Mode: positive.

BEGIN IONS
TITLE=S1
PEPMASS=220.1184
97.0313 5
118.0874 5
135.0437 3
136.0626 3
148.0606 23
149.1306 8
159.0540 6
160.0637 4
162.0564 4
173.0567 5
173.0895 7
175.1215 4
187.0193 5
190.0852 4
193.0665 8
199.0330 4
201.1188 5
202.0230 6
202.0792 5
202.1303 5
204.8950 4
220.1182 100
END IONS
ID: Ion formula probably C10H14N5O+. This scan alone may not settle the call. Observed at 31 s.

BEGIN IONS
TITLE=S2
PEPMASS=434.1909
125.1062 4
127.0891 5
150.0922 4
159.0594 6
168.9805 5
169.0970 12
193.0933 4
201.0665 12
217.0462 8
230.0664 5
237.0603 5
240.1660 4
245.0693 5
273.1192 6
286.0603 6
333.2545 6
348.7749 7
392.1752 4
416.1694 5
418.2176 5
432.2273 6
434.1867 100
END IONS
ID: Ion formula probably C25H28N3O2S+. This scan alone may not settle the call. Observed at 36 s.

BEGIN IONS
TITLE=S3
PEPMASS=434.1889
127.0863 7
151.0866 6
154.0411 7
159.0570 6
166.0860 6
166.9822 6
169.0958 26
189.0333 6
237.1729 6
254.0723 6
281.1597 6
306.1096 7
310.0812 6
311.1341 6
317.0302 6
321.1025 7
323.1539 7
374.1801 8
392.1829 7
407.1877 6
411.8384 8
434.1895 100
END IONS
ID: [M+H]+ of C25H27N3O2S; best candidate, uncertain: Brexpiprazole, O=c1ccc2ccc(OCCCCN3CCN(c4cccc5sccc45)CC3)cc2[nH]1. This scan alone may not settle the call. Estimated probability 0.57. Observed at 38 s.
Annotated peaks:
- 434.1895 C25H28N3O2S+ precursor
- 374.1801 C24H26N2S+•
- 323.1539 C23H19N2+
- 321.1025 C19H17N2OS+
- 311.1341 C19H21NOS+•
- 310.0812 C22H14S+•
- 254.0723 C14H12N3S+
- 169.0958 C8H13N2O2+
- 166.0860 C9H12NO2+
- 159.0570 C6H11N2OS+
- 154.0411 C11H6O+•
- 151.0866 C8H11N2O+
- 127.0863 C6H11N2O+
Chance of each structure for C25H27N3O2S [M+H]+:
- Brexpiprazole, O=c1ccc2ccc(OCCCCN3CCN(c4cccc5sccc45)CC3)cc2[nH]1, p=57%
- none of these, p=43%

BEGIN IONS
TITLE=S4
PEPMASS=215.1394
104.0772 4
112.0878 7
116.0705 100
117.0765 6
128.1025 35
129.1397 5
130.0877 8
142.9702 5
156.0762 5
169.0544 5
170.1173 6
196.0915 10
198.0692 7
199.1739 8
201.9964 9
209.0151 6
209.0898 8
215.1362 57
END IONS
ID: Small ions: 170.1173 C9H16NO2+, 116.0705 C5H10NO2+. Observed at 41 s.

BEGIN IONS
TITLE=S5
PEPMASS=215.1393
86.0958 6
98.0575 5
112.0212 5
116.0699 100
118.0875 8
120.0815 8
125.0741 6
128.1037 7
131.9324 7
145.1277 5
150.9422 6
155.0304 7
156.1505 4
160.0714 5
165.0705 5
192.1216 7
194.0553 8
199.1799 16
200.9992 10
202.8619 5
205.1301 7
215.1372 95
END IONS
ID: Likely formula C10H18N2O3 ([M+H]+, ion C10H19N2O3+). This scan alone may not settle the call. Estimated probability 0.88. Observed at 45 s.
Annotated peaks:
- 215.1372 C10H19N2O3+ precursor
- 116.0699 C5H10NO2+
- 86.0958 C5H12N+

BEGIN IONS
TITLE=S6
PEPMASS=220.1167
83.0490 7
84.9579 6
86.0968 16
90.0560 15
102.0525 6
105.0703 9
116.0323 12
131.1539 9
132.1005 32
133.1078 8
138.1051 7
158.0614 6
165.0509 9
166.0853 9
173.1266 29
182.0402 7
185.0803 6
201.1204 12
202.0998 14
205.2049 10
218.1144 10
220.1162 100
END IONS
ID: Ion formula probably C9H18NO5+. Observed at 48 s.

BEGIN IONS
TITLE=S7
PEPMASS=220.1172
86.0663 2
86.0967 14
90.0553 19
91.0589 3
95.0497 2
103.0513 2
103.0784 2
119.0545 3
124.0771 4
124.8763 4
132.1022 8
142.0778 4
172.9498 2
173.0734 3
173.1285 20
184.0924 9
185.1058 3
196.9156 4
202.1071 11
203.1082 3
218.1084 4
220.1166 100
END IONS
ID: The ion is C9H18NO5+. Observed at 50 s.

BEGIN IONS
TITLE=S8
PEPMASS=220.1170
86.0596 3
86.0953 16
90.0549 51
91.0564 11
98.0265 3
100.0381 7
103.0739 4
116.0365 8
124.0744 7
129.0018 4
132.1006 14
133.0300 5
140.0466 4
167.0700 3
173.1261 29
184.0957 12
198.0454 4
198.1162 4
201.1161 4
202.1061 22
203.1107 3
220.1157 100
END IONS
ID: [M+H]+ of C9H17NO5; best candidate, uncertain: pantothenic acid, CC(C)(CO)C(O)C(=O)NCCC(=O)O. Estimated probability 0.58. Observed at 51 s.
Annotated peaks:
- 220.1157 C9H18NO5+ precursor
- 202.1061 C9H16NO4+
- 184.0957 C9H14NO3+
- 167.0700 C9H11O3+
- 132.1006 C6H14NO2+
- 124.0744 C7H10NO+
- 103.0739 C5H11O2+
- 100.0381 C4H6NO2+
- 90.0549 C3H8NO2+
- 86.0953 C5H12N+
- 86.0596 C4H8NO+
Chance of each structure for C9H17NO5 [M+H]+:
- pantothenic acid, CC(C)(CO)C(O)C(=O)NCCC(=O)O, p=58%
- none of these, p=42%

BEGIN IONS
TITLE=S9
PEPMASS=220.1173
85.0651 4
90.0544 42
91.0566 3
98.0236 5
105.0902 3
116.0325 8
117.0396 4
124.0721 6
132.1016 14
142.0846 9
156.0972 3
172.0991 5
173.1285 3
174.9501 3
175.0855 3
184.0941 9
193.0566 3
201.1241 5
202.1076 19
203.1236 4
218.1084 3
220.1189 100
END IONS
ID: Candidate ion formulas, none certain: C9H18NO5+, score 0.92. The first would be C9H17NO5 as [M+H]+. Under C9H18NO5+: fragment formulas: 202.1076 C9H16NO4+, 142.0846 C7H12NO2+, 132.1016 C6H14NO2+, 105.0902 C5H13O2+, 98.0236 C4H4NO2+, 90.0544 C3H8NO2+, 85.0651 C5H9O+. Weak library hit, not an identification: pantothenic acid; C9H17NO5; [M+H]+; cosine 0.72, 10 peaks. Observed at 54 s.

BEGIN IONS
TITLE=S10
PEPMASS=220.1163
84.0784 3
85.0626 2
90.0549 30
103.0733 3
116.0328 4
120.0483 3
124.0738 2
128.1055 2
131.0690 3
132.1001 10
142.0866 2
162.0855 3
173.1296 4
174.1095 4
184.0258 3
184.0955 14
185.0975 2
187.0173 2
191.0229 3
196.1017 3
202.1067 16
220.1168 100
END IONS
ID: [M+H]+ of C9H17NO5; best candidate, uncertain: pantothenic acid, CC(C)(CO)C(O)C(=O)NCCC(=O)O. Estimated probability 0.58. Observed at 54 s.
Annotated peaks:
- 220.1168 C9H18NO5+ precursor
- 202.1067 C9H16NO4+
- 184.0955 C9H14NO3+
- 142.0866 C7H12NO2+
- 131.0690 C6H11O3+
- 128.1055 C7H14NO+
- 116.0328 C4H6NO3+
- 90.0549 C3H8NO2+
Chance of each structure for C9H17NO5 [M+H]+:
- pantothenic acid, CC(C)(CO)C(O)C(=O)NCCC(=O)O, p=58%
- 2-[(2,4-dihydroxy-3,3-dimethylbutanoyl)amino]propanoic acid, CC(NC(=O)C(O)C(C)(C)CO)C(=O)O, p=3%
- none of these, p=39%

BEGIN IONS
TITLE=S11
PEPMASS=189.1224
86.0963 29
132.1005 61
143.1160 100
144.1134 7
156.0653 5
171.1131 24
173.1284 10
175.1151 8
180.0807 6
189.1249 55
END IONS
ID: Mass differences fit CH2O2 to 143.1160. Small ions: 86.0963 C5H12N+. Observed at 54 s.

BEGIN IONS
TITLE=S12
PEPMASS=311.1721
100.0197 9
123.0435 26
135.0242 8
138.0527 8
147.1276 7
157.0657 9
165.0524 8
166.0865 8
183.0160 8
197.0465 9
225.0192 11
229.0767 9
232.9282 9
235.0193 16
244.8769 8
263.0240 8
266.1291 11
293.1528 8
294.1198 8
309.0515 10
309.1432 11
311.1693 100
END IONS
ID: Ion formula probably C17H24N2NaO2+. Another ion of the same compound would help confirm this. Observed at 55 s.

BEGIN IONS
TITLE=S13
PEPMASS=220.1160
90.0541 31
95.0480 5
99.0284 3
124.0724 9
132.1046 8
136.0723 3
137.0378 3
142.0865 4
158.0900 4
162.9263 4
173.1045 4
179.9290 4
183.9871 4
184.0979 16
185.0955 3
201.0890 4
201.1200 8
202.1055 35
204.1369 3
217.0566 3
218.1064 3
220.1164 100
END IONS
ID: [M+H]+ of C9H17NO5, probably pantothenic acid, CC(C)(CO)C(O)C(=O)NCCC(=O)O. Class: Organooxygen compounds. This scan alone may not settle the call. Estimated probability 0.87. Observed at 55 s.
Annotated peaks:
- 220.1164 C9H18NO5+ precursor
- 202.1055 C9H16NO4+
- 142.0865 C7H12NO2+
- 95.0480 C6H7O+
- 90.0541 C3H8NO2+
Chance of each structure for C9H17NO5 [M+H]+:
- pantothenic acid, CC(C)(CO)C(O)C(=O)NCCC(=O)O, p=87%
- none of these, p=13%

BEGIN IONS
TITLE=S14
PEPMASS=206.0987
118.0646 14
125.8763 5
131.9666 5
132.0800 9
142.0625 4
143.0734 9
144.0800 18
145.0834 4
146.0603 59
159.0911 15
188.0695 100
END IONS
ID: Small ions: 144.0800 C10H10N+, 132.0800 C9H10N+, 118.0646 C8H8N+. Observed at 90 s.

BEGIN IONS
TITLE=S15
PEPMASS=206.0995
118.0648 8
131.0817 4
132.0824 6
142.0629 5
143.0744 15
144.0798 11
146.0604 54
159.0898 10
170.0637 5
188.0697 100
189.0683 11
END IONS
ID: Small ions: 144.0798 C10H10N+, 118.0648 C8H8N+. Observed at 91 s.

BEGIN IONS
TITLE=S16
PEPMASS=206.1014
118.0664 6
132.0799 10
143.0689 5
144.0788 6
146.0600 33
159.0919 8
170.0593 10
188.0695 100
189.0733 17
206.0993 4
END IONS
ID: Ion formula probably C8H16NO5+. Another ion of the same compound would help confirm this. Observed at 93 s.

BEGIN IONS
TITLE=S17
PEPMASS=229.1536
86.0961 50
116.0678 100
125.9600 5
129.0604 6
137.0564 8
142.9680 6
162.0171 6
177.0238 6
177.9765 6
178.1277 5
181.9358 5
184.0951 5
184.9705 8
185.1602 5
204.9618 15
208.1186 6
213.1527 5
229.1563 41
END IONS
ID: The ion is C11H21N2O3+. This scan alone may not settle the call. Some main peaks are unassigned, so the spectrum may be mixed. Observed at 99 s.

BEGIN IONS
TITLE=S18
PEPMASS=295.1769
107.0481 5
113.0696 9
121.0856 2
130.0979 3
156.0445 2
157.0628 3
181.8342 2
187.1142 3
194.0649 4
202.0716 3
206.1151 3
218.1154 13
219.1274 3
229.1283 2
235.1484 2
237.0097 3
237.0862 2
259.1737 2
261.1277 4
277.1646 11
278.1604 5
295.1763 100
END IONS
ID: Mass differences fit H2O to 277.1646. Candidate ion formulas, none certain: C14H23N4O3+, score 0.51. The first would be C14H22N4O3 as [M+H]+. Under C14H23N4O3+: fragment formulas: 277.1646 C14H21N4O2+, 229.1283 C9H17N4O3+, 156.0445 C10H6NO+, 121.0856 C5H13O3+, 113.0696 C5H9N2O+, 107.0481 C7H7O+. Observed at 102 s.

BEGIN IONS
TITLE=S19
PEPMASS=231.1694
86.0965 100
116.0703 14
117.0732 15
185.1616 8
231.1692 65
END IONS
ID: Likely formula C11H22N2O3 ([M+H]+, ion C11H23N2O3+). Class: Carboxylic acids and derivatives. This scan alone may not settle the call. Estimated probability 0.92. Observed at 106 s.
Annotated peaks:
- 231.1692 C11H23N2O3+ precursor
- 116.0703 C5H10NO2+
- 86.0965 C5H12N+
Chance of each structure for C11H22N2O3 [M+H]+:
- CCCCNCC(=O)NC(C(=O)O)C(C)C, p=30%
- H-Ile-Val-OH, CCC(C)C(N)C(=O)NC(C(=O)O)C(C)C, p=3%
- Valylleucine, CC(C)CC(NC(=O)C(N)C(C)C)C(=O)O, p=3%
- none of these, p=64%

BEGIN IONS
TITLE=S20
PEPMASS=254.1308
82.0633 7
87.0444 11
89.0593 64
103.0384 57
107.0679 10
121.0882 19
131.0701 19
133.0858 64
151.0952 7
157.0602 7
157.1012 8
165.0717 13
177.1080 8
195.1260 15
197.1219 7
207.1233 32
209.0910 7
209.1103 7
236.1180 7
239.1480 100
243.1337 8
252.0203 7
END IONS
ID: Likely magnesium adduct ion: MgC8H21N3O3Na+. Estimated probability 0.52. Observed at 109 s.

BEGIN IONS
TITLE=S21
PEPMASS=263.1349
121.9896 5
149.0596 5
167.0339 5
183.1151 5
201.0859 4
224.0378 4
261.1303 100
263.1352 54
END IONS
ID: Ion formula probably C12H20N2NaO3+. Another ion of the same compound would help confirm this. Observed at 109 s.

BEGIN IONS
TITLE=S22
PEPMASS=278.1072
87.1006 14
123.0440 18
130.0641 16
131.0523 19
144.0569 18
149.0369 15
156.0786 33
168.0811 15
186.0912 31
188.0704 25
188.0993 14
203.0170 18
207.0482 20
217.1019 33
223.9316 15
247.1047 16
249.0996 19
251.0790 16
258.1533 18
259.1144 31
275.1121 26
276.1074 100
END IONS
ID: Unassigned. Observed at 110 s.

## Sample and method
Species: Homo sapiens
Instrument: maXis
Study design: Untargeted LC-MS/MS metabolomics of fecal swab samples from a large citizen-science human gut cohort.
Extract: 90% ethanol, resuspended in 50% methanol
Material: feces
Clinical group: unhealthy (not otherwise specified)
Project: AmericanGut3K dataset
Accession: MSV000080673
